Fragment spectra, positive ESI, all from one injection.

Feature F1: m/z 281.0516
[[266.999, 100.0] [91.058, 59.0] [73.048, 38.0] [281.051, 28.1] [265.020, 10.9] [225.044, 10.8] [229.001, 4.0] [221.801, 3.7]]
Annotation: Likely siloxane background ion. Eluted at 0.8 min.

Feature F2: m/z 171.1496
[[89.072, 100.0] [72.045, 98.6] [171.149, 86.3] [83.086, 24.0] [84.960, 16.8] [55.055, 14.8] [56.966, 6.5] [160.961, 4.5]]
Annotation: Likely formula C9H18N2O ([M+H]+, ion C9H19N2O+). Eluted at 0.8 min.
Candidates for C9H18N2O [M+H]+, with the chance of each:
- 3-Cyclohexyl-1,1-dimethylurea, CN(C)C(=O)NC1CCCCC1 (28%)
- none of these (72%)
Peak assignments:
- m/z 55.055 C4H7+
- m/z 72.045 C3H6NO+
- m/z 83.086 C6H11+
- m/z 89.072 C3H9N2O+
- m/z 171.149 C9H19N2O+ (precursor)

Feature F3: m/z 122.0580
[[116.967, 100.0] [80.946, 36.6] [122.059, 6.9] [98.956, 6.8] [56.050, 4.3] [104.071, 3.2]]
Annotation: Likely inorganic or metal-containing ion. Eluted at 0.8 min.

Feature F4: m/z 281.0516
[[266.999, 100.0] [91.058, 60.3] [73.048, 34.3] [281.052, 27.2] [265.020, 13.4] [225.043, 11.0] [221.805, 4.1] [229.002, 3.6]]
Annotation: Likely siloxane background ion. Eluted at 1.0 min.

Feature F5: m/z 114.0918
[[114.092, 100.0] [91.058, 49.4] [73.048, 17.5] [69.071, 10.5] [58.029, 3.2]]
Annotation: The ion is C6H12NO+. Possibly formed in the source. Eluted at 1.0 min.

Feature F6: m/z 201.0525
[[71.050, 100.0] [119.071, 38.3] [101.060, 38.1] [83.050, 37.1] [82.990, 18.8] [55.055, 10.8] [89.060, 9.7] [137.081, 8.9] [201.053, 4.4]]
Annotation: Likely OCC(CO)(CO)COP(O)O (C5H13O6P, [M+H]+). Eluted at 1.0 min.
Candidates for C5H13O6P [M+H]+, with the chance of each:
- OCC(CO)(CO)COP(O)O (72%)
- none of these (28%)
Peak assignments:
- m/z 55.055 C4H7+
- m/z 71.050 C4H7O+
- m/z 82.990 H4O3P+
- m/z 83.050 C5H7O+
- m/z 89.060 C4H9O2+
- m/z 101.060 C5H9O2+
- m/z 119.071 C5H11O3+ from *CC(CO)(CO)CO
- m/z 201.053 C5H14O6P+ (precursor)

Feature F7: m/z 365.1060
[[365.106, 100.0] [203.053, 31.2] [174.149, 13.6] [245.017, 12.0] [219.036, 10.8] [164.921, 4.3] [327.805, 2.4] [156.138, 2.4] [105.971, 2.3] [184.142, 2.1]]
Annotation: Likely formula C12H22O11 ([M+Na]+, ion C12H22NaO11+). Class: Organooxygen compounds. Eluted at 1.1 min.
Peak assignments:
- m/z 203.053 C6H12NaO6+
- m/z 219.036 C4H11O10+
- m/z 365.106 C12H22NaO11+ (precursor)

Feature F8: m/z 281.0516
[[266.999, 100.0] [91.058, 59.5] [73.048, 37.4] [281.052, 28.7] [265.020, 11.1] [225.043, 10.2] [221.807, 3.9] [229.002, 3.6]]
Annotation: Likely siloxane background ion. Eluted at 1.1 min.

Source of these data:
Mass spectrometer: Q Exactive HF
Study design: Native metabolomics: purified E.coli CutA protein was flow-injected against cell extracts to find bound small molecules. Extracts came from E.coli BW25113 and Synechococcus elongatus PCC 7942, wild type or cutA deletion, extracted with 20% or 80% methanol, with medium controls.
Treatment: CutA protein flow injection
Extract: 80% methanol
Medium: BG11
Run type: medium control
Dataset: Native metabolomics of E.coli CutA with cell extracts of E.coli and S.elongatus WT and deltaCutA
